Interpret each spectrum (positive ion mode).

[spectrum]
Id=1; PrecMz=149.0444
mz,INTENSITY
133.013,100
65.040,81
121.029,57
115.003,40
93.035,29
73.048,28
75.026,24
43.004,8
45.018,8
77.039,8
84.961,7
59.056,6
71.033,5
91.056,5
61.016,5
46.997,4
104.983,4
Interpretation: No confident match or formula. Retention time: 209 s.

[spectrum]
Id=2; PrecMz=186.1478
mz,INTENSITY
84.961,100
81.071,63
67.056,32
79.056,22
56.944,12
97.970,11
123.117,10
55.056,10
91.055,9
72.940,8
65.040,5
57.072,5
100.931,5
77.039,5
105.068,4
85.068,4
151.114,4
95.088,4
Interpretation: The ion is C10H20NO2+. A better scan would help confirm this. Much of the strong signal is not assigned to this ion. Retention time: 201 s.

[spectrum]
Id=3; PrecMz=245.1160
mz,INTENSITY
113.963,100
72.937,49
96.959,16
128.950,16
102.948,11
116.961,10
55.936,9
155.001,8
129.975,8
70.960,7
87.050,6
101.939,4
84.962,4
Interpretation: Likely inorganic or metal-containing ion. Retention time: 213 s.

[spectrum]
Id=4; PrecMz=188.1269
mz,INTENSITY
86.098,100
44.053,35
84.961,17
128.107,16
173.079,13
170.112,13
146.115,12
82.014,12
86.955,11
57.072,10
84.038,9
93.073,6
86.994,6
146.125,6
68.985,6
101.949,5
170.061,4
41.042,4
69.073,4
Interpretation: Tentative composition C9H18NO3+. Another ion of the same compound would help confirm this. Retention time: 186 s.

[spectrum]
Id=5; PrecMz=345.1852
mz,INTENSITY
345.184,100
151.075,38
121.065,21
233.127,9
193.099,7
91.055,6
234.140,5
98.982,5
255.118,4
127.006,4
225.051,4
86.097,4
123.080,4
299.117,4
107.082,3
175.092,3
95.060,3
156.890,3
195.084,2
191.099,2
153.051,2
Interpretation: Fragments with one fitting formula: 95.060 C5H7N2+, 91.055 C7H7+, 86.097 C5H12N+. Possible markers: 91.055 (benzyl or tropylium). Retention time: 172 s.

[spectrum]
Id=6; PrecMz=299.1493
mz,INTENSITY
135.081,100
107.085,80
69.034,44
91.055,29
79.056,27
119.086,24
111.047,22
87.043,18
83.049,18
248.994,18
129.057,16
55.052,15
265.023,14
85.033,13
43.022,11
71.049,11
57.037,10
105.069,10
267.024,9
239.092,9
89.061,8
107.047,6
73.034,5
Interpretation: Ion C15H23O6+, likely [M+H]+ of C15H22O6; structure open. Retention time: 207 s.
Peak assignments: m/z 69.034 C4H5O+; m/z 71.049 C4H7O+; m/z 83.049 C5H7O+; m/z 87.043 C4H7O2+; m/z 89.061 C4H9O2+; m/z 91.055 C7H7+; m/z 105.069 C8H9+; m/z 107.085 C8H11+; m/z 119.086 C9H11+; m/z 135.081 C9H11O+; m/z 239.092 C12H15O5+ (C3H8O lost)
Ranked candidates for C15H22O6 [M+H]+: Cc1ccc(C2OC(CO)C(O)C(C(O)CO)O2)cc1C (0.17); Cc1ccc(C2OCC(O)C(C(O)C(O)CO)O2)cc1C (0.04); other (0.79)

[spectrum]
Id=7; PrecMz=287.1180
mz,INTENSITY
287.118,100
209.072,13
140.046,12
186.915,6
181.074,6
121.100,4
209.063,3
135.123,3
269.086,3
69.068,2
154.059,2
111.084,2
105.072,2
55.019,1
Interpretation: Tentative composition C19H15N2O+. Retention time: 196 s.

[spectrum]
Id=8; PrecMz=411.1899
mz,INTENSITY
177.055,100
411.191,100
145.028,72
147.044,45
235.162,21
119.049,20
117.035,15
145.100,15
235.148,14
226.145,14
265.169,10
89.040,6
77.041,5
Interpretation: [M+H]+ of C23H26N2O5, probably COc1cc(C=CC(=O)NCCCCNC(=O)C=Cc2ccc(O)cc2)ccc1O. Retention time: 206 s.
Peak assignments: m/z 119.049 C8H7O+ from *C=Cc1ccc(O)cc1; m/z 145.028 C9H5O2+; m/z 145.100 C11H13+; m/z 147.044 C9H7O2+ coumaroyl acylium; m/z 177.055 C10H9O3+ feruloyl acylium; m/z 226.145 C12H20NO3+; m/z 235.148 C18H19+; m/z 265.169 C18H21N2+; m/z 411.191 C23H27N2O5+ precursor
Ranked candidates for C23H26N2O5 [M+H]+: COc1cc(C=CC(=O)NCCCCNC(=O)C=Cc2ccc(O)cc2)ccc1O (0.76); other (0.24)

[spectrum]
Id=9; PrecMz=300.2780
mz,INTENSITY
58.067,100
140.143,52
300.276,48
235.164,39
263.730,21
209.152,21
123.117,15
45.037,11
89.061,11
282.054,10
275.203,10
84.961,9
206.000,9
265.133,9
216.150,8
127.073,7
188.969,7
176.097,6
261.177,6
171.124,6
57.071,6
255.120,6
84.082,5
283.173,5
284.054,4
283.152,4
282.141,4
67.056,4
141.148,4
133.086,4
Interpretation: Fragments with one fitting formula: 89.061 C4H9O2+, 84.082 C5H10N+, 57.071 C4H9+. Retention time: 211 s.

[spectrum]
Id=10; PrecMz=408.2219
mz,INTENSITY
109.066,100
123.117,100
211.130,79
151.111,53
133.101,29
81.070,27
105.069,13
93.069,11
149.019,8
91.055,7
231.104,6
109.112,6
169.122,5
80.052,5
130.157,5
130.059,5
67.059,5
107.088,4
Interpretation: Fragments with one fitting formula: 133.101 C10H13+, 123.117 C9H15+, 91.055 C7H7+, 81.070 C6H9+. Retention time: 171 s.

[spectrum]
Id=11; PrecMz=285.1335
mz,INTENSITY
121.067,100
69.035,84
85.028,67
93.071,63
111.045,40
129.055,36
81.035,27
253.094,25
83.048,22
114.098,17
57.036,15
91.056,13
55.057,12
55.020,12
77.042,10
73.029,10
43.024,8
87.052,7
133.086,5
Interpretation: The ion is C14H21O6+. A better scan would help confirm this. Retention time: 173 s.

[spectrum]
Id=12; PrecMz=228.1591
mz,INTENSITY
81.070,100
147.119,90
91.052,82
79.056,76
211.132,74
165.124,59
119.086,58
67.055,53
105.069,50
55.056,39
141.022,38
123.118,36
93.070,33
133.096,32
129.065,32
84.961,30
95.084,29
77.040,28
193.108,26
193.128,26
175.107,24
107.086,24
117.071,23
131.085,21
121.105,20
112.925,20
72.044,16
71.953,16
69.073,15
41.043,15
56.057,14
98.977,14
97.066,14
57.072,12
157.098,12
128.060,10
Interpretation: The ion is C12H22NO3+. A better scan would help confirm this. Retention time: 202 s.

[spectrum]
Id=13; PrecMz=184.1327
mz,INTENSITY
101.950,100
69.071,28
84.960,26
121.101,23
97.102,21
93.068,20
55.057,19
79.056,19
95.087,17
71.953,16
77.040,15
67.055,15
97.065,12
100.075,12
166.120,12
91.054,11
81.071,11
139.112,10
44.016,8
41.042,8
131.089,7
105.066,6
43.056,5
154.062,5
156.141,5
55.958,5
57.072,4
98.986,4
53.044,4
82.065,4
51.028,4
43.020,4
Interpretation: The ion is C10H18NO2+. Much of the strong signal is not assigned to this ion. Retention time: 200 s.

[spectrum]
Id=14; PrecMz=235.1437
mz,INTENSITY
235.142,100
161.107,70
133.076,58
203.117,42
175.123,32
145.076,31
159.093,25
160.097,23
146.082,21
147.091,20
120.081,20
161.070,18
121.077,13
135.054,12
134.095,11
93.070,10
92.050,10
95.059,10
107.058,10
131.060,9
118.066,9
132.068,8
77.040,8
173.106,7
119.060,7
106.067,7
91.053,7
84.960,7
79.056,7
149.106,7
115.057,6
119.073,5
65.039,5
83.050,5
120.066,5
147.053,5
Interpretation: Mass differences fit CH4O to 203.117, C2H4O2 to 175.123. Fragments with one fitting formula: 120.081 C8H10N+, 118.066 C8H8N+, 93.070 C7H9+, 92.050 C6H6N+, 77.040 C6H5+, 65.039 C5H5+. Possible markers: 120.081 (phenylalanine immonium). Tentative formulas, best first: C13H19N2O2+ 0.43. Retention time: 195 s.

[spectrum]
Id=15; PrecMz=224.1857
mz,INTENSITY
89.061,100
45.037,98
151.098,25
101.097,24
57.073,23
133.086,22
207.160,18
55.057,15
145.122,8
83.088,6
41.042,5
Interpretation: [M+NH4]+ of C10H22O4, probably Triethylene glycol monobutyl ether, CCCCOCCOCCOCCO. Retention time: 214 s.
Peak assignments: m/z 89.061 C4H9O2+ from *CCOCCO; m/z 101.097 C6H13O+ from *CCOCCCC; m/z 145.122 C8H17O2+ from *CCOCCOCCCC; m/z 151.098 C6H15O4+ from *OCCOCCOCCO; m/z 207.160 C10H23O4+ (NH3 lost)
Ranked candidates for C10H22O4 [M+NH4]+: Triethylene glycol monobutyl ether, CCCCOCCOCCOCCO (0.83); other (0.17)

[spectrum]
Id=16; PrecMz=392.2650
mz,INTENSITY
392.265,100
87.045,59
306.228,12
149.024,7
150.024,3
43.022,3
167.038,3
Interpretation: Tentative formulas, best first: C19H38NO7+ 0.73. Assuming C19H38NO7+: assigned ions: 306.228 C15H32NO5+, 149.024 C8H5O3+, 87.045 C4H7O2+. Retention time: 181 s.

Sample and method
Mass spectrometer: TripleTOF 5600
Run details: method: positive mode, TripleTOF 5600; run type: pooled QC
Dataset: Nitrogen deposition soil samples
